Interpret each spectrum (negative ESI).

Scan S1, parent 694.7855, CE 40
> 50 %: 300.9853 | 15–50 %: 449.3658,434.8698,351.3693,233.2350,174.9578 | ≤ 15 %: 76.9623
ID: Reads as inorganic or metal-containing ion. (p = 0.65) The spectrum may be mixed. RT = 11.6 min

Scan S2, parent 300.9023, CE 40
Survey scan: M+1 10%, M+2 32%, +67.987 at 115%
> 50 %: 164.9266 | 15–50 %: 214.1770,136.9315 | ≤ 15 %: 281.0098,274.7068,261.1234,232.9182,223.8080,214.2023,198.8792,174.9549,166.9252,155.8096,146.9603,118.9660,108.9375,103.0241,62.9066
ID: Reads as inorganic or metal-containing ion. (p = 0.80). RT = 11.6 min

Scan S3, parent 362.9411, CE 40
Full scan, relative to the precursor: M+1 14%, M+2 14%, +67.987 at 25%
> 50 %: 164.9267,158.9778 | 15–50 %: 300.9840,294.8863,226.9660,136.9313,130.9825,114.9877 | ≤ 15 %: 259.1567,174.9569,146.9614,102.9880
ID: Reads as inorganic or metal-containing ion. (p = 0.80). RT = 11.6 min

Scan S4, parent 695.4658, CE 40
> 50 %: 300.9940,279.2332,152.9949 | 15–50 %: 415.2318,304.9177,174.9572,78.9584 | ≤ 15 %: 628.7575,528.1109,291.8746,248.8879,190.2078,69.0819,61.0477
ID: Composition C39H68O8P-; not identified further. This scan alone may not settle the call. Some main peaks are unassigned, so the spectrum may be mixed. The spectrum may be mixed. RT = 11.6 min

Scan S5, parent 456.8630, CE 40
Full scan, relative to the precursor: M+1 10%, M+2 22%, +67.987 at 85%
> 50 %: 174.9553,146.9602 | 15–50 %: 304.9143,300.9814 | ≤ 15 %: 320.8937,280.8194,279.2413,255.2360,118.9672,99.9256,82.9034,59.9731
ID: Reads as inorganic or metal-containing ion. (p = 0.80). RT = 11.6 min

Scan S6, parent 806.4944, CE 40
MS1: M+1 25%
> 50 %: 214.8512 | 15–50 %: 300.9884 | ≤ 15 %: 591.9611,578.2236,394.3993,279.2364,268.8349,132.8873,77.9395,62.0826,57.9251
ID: Ion formula probably C44H73NO10P-. This scan alone may not settle the call. Some main peaks are unassigned, so the spectrum may be mixed. RT = 11.6 min

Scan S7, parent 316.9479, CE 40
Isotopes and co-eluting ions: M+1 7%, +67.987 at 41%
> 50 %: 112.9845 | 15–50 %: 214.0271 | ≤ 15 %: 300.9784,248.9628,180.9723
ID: Likely salt cluster ion: C5HO6F6Na2-. (p = 0.95). RT = 11.6 min

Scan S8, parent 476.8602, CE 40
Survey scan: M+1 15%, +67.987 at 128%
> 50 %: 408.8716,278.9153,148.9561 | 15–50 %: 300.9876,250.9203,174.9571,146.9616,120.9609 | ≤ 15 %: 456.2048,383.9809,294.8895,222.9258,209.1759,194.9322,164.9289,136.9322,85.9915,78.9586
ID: Reads as inorganic or metal-containing ion. (p = 0.80). RT = 11.6 min

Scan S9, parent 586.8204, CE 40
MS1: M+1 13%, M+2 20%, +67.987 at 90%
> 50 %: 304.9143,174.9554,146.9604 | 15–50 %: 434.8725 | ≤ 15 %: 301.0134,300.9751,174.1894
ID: Reads as inorganic or metal-containing ion. (p = 0.80). RT = 11.6 min

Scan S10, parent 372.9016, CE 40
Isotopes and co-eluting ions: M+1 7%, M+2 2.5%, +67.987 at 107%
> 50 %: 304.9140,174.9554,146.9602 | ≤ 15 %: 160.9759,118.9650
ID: Reads as inorganic or metal-containing ion. (p = 0.80). RT = 11.6 min

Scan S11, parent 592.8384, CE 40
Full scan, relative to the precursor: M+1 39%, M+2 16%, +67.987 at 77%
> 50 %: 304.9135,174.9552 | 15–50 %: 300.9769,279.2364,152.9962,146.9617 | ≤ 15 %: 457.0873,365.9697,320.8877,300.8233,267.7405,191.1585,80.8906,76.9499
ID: Reads as inorganic or metal-containing ion. (p = 0.80). RT = 11.6 min

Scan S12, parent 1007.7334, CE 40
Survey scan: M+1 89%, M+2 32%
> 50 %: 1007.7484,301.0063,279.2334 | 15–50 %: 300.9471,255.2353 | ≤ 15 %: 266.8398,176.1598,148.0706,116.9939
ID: Ion formula probably C58H104O11P-. This scan alone may not settle the call. RT = 11.6 min

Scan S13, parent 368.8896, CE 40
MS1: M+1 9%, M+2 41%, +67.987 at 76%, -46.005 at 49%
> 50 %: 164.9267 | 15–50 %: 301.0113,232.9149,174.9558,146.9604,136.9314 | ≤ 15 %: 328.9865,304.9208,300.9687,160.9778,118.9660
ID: Reads as inorganic or metal-containing ion. (p = 0.80). RT = 11.6 min

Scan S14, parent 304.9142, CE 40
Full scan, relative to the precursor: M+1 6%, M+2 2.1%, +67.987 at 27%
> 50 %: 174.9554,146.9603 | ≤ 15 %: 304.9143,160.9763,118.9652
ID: Reads as inorganic or metal-containing ion. (p = 0.80). RT = 11.6 min

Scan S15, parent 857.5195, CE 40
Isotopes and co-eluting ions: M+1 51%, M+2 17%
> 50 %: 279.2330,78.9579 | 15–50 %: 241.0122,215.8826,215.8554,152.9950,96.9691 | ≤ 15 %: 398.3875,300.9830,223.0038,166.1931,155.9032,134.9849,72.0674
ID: Main product ions: 152.9950 C3H6O5P-, 96.9691 H2O4P-, 78.9579 O3P-. Composition C45H78O13P-; not identified further. RT = 11.6 min

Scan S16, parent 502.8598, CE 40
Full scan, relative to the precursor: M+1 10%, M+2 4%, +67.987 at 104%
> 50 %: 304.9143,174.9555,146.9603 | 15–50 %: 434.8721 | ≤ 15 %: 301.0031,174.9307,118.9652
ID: Reads as inorganic or metal-containing ion. (p = 0.80). RT = 11.6 min

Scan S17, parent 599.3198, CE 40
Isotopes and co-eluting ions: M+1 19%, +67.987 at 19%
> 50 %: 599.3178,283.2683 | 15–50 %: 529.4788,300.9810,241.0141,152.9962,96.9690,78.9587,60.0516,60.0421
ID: Composition C27H52O12P-; not identified further. This scan alone may not settle the call. RT = 11.6 min

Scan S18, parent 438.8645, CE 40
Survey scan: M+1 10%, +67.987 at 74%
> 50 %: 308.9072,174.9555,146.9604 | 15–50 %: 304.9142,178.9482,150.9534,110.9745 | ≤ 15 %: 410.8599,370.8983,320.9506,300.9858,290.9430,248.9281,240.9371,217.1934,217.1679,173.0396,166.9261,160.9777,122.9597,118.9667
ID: Reads as inorganic or metal-containing ion. (p = 0.80). RT = 11.6 min

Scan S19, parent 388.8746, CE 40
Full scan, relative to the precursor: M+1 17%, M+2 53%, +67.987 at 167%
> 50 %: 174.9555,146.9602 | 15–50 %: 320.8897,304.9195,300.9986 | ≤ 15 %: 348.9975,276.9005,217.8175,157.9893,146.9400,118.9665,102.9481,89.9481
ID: Reads as inorganic or metal-containing ion. (p = 0.80). RT = 11.6 min

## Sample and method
Sample origin: Triticum aestivum
Mass spectrometer: Thermo Q Exactive HF-X Orbitrap
Study design: Two high-quality wheat cultivars with different processing quality were compared by untargeted metabolomics of mature grains. The design compares cultivar ZM7698 with ZM22 (the control), with six replicates each, in positive and negative ionisation modes.
Material: grain
Method: negative polarity, C18
Strain: Zhoumai 22
Extract: 80% methanol
This injection: chromatography: Reversed phase; Thermo Hypersil GOLD C18 (100 x 2.1mm, 1.9um)
Title: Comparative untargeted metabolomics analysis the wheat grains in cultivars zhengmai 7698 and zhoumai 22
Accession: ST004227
